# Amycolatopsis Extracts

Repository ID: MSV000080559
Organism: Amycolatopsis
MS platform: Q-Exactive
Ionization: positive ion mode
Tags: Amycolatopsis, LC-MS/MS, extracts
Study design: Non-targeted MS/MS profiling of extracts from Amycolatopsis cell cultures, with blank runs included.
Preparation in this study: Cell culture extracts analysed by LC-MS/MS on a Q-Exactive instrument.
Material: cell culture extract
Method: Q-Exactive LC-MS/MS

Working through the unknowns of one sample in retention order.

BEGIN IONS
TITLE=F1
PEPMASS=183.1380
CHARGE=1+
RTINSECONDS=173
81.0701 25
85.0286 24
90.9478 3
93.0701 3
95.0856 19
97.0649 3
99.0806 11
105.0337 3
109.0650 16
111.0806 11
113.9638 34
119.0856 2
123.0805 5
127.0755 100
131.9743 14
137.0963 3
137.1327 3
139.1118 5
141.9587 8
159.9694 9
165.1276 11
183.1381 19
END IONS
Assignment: C11H19O2+; most likely C11H18O2 as [M+H]+. No structure assigned.
Assigned peaks: m/z 81.0701 C6H9+; m/z 85.0286 C4H5O2+ loss of C7H14; m/z 95.0856 C7H11+ loss of C4H8O2; m/z 99.0806 C6H11O+ loss of C5H8O; m/z 109.0650 C7H9O+ loss of C4H10O; m/z 111.0806 C7H11O+ loss of C4H8O; m/z 123.0805 C8H11O+ loss of C3H8O; m/z 127.0755 C7H11O2+ loss of C4H8; m/z 139.1118 C9H15O+ loss of C2H4O; m/z 165.1276 C11H17O+ loss of H2O; m/z 183.1381 precursor

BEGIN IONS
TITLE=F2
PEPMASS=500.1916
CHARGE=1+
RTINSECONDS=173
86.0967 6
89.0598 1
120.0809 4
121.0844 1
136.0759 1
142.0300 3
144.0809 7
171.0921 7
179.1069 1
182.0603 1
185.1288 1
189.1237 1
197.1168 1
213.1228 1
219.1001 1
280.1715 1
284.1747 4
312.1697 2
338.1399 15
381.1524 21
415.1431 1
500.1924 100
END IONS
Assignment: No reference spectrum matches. No formula scored well. Losses from the precursor: C6H10O5 to 338.1399. Fragments with one fitting formula: 171.0921 C11H11N2+, 144.0809 C10H10N+, 120.0809 C8H10N+, 86.0967 C5H12N+.

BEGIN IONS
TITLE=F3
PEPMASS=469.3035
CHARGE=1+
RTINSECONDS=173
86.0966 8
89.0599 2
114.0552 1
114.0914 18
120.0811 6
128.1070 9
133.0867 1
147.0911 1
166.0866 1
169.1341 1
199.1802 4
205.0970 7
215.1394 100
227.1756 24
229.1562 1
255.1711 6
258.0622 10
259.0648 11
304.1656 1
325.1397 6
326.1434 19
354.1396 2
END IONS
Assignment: C23H41N4O6+; most likely C23H40N4O6 as [M+H]+. No structure assigned.
Assigned peaks: m/z 86.0966 C5H12N+; m/z 114.0914 C6H12NO+; m/z 120.0811 C8H10N+; m/z 128.1070 C7H14NO+; m/z 199.1802 C11H23N2O+; m/z 205.0970 C11H13N2O2+; m/z 215.1394 C10H19N2O3+; m/z 227.1756 C12H23N2O2+; m/z 255.1711 C13H23N2O3+; m/z 325.1397 C15H21N2O6+
